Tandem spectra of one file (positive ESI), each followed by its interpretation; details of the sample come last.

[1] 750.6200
strong (> 25 %) | 184.0144, 364.2471 [C21H34NO4+], 390.2632 [C23H36NO4+], 387.2799, 185.0068 [C7H5O6+], 626.6181
weak (≤ 25 %) | 392.3027, 732.5582, 609.5814, 361.3304 [C21H45O4+], 371.0393, 186.0064, 359.2429, 365.2109 [C24H29O3+], 707.5076, 372.0060, 366.3241, 386.3521
-> Ion formula probably C45H84NO7+. This scan alone may not settle the call. tR 3292 s.

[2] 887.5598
strong (> 25 %) | 627.5663, 283.0081 [C11H7O9+]
weak (≤ 25 %) | 605.7005, 828.6744, 869.6144, 343.3340 [C25H43+], 827.6145, 269.2219, 341.3195 [C25H41+], 603.1458, 645.6467, 746.7261, 184.0681, 770.8173, 800.8132, 870.6036, 265.0374, 851.8604
-> Likely formula C45H85O13P ([M+Na]+, ion C45H85NaO13P+). Class: Glycerophospholipids. This scan alone may not settle the call. tR 3319 s.

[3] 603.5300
strong (> 25 %) | 603.5325 [precursor], 95.0853 [C7H11+], 109.1008 [C8H13+], 135.1163 [C10H15+], 121.1007 [C9H13+], 264.2676, 97.1009 [C7H13+], 265.2527, 123.1164 [C9H15+], 236.2363
weak (≤ 25 %) | 149.1319 [C11H17+], 111.1164 [C8H15+], 137.1318 [C10H17+], 107.0851 [C8H11+], 93.0696 [C7H9+], 247.2408 [C18H31+], 163.1473 [C12H19+], 237.2397
-> Likely formula C39H72O5 ([M+H-H2O]+, ion C39H71O4+). Class: Glycerolipids. tR 3273 s.

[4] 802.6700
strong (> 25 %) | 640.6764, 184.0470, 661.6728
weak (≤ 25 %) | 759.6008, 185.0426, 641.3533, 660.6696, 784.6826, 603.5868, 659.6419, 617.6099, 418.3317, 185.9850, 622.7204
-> Ion formula probably C46H92NO9+. This scan alone may not settle the call. tR 3306 s.

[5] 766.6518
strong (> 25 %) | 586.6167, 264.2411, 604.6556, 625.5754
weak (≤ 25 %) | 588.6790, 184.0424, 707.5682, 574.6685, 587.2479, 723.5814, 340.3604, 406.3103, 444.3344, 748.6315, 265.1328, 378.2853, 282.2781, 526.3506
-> The ion is C46H88NO7+. This scan alone may not settle the call. tR 3300 s.

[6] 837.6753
strong (> 25 %) | 654.6132, 184.0727, 778.6049 [C44H86NNaO6P+ (C3H9N lost)]
weak (≤ 25 %) | 146.9812 [C2H5NaO4P+], 632.6314 [C42H82NO2+], 185.0765, 653.5987, 837.6729 [precursor]
-> Likely the lipid SM 42:1;O2 (C47H95N2O6P, [M+Na]+). tR 3306 s.

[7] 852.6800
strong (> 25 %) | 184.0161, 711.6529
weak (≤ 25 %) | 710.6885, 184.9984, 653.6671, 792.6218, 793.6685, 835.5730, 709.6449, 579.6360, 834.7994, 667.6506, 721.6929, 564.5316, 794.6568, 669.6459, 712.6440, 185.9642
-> Ion formula probably C50H95NO7P+. tR 3302 s.

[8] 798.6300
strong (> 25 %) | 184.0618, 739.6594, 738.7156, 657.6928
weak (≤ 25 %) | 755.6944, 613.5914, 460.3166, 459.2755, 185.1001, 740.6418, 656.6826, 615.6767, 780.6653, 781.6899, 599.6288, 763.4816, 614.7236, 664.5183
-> Ion formula probably C46H89NO7P+. This scan alone may not settle the call. Much of the strong signal is not assigned to this ion. tR 3295 s.

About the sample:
Organism or sample type: Homo sapiens
Acquired on: LTQ Orbitrap Velos
Preparation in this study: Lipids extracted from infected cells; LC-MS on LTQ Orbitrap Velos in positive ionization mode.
Sample metadata: method: lipidomics, positive ionization, LTQ Orbitrap Velos; dose: MOI 5; strain: 2B4; treatment: mock infection; time: 72 h post-infection; material: cells
Project: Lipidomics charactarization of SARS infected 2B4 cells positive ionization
